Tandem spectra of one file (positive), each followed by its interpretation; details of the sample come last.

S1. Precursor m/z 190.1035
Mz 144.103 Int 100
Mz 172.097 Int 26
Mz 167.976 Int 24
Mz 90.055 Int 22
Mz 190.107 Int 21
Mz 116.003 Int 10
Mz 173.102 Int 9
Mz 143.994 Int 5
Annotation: No confident match or formula. RT = 2.2 min

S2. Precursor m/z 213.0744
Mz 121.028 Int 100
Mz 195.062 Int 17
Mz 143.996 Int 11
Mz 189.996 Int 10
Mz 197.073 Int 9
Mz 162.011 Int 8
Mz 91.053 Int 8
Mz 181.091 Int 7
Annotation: Formula candidates: C10H13O5+ 0.64; C9H10N4NaO+ 0.32. The first would be C10H12O5 as [M+H]+. If C10H13O5+: peaks explained: 121.028 C7H5O2+, 91.053 C7H7+. RT = 2.3 min

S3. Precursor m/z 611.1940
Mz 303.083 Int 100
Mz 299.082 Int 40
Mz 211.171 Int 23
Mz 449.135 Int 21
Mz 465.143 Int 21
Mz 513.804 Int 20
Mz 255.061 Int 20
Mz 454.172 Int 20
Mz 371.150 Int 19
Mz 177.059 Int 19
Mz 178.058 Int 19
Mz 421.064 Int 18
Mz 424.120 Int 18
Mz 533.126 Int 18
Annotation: Tentative composition C28H35O15+. This scan alone may not settle the call. RT = 3.3 min

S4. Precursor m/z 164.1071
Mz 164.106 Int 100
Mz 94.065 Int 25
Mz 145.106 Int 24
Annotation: Ion C10H14NO+, likely [M+H]+ of C10H13NO; structure open. This scan alone may not settle the call. (p = 0.75). RT = 3.6 min.
Possible structures for C10H13NO [M+H]+ (probability): 2-methyl-N-phenylpropanamide, CC(C)C(=O)Nc1ccccc1, p=25%; other, p=75%
Peak assignments: m/z 94.065 C6H8N+ (C4H6O lost); m/z 164.106 precursor

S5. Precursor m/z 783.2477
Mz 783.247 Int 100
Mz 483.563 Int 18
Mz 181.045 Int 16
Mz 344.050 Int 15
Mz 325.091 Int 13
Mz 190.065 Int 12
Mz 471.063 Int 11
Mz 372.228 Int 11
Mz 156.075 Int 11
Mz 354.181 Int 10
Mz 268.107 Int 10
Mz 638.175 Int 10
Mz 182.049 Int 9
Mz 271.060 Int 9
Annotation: Ion C37H44NaO17+, likely [M+Na]+ of C37H44O17; structure open. Another ion of the same compound would help confirm this. (p = 0.86). RT = 3.7 min.
Peak assignments: m/z 268.107 C15H17NaO3+•; m/z 271.060 C15H11O5+; m/z 344.050 C15H13NaO8+•; m/z 471.063 C15H19O17+; m/z 783.247 precursor

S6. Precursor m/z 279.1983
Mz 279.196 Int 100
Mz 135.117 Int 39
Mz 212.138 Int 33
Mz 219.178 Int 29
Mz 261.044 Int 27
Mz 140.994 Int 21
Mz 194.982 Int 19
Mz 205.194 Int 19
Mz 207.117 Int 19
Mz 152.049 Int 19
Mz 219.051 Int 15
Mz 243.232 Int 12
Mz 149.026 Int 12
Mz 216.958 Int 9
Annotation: Losses from the precursor: C2H4O2 to 219.178. Small ions: 135.117 C10H15+. RT = 5.6 min

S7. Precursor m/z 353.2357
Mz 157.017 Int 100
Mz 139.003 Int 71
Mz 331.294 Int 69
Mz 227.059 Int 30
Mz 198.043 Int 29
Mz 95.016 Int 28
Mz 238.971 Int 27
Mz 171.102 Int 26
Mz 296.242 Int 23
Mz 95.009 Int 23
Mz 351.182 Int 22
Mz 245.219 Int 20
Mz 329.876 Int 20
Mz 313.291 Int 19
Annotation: Tentative composition C17H37O5S+. Much of the strong signal is not assigned to this ion. RT = 6.0 min

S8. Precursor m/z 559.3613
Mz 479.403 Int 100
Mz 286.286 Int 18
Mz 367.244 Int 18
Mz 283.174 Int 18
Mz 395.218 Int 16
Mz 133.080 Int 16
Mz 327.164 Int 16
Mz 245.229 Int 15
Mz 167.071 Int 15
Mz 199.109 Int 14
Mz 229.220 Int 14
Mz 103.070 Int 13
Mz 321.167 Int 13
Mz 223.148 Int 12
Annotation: Losses from the precursor: SO3 to 479.403. RT = 6.9 min

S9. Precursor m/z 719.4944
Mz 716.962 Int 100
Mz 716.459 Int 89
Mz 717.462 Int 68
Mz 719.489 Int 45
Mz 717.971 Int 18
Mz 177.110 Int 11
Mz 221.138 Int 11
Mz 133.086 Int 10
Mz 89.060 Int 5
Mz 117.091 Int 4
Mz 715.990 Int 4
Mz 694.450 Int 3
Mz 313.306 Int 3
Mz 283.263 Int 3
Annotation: Tentative composition C36H72NaO12+. Much of the strong signal is not assigned to this ion. RT = 7.4 min

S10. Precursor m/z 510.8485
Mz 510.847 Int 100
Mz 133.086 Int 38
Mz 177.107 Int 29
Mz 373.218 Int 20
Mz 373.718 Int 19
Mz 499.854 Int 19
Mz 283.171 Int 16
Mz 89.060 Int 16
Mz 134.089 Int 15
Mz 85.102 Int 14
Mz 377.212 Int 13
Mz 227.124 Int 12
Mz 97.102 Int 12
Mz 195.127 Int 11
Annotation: Small ions: 133.086 C6H13O3+, 97.102 C7H13+, 89.060 C4H9O2+, 85.102 C6H13+. Often a marker: 133.086 (polyethylene glycol unit), 89.060 (polyethylene glycol unit); isomers are possible. RT = 8.2 min

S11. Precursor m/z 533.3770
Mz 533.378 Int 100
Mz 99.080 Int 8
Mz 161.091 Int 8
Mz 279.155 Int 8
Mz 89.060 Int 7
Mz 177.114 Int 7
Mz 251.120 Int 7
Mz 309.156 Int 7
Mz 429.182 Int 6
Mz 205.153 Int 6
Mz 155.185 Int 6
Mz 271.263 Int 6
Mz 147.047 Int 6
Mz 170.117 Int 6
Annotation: Small ions: 161.091 C6H13N2O3+, 89.060 C4H9O2+. Often a marker: 89.060 (polyethylene glycol unit); isomers are possible. RT = 8.4 min

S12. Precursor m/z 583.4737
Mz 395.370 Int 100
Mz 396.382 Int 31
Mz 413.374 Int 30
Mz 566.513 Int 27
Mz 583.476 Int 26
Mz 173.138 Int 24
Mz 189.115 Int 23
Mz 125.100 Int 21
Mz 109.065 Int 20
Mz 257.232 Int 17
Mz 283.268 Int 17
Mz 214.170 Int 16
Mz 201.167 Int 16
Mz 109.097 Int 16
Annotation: Small ions: 173.138 C7H17N4O+. RT = 8.7 min

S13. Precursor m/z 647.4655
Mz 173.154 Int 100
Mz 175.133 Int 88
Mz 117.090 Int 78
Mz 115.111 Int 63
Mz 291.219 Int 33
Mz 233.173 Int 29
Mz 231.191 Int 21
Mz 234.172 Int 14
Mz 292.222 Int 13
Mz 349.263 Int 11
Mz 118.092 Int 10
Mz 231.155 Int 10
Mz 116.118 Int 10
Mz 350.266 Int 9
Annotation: Small ions: 173.154 C10H21O2+, 116.118 C5H14N3+. RT = 8.8 min

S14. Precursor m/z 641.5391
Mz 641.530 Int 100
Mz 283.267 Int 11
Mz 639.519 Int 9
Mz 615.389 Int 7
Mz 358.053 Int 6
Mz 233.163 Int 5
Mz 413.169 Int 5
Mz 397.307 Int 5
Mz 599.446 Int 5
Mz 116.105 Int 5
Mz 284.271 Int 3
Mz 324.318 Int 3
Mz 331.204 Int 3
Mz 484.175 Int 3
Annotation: Tentative composition C38H73O7+. This scan alone may not settle the call. RT = 9.7 min

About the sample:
Species: Homo sapiens
Mass spectrometer: maXis
Preparation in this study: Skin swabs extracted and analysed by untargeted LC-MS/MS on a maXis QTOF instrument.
Material: skin swab
Clinical group: healthy
Data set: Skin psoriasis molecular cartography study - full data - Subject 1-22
Tags: Skin, Psoriasis
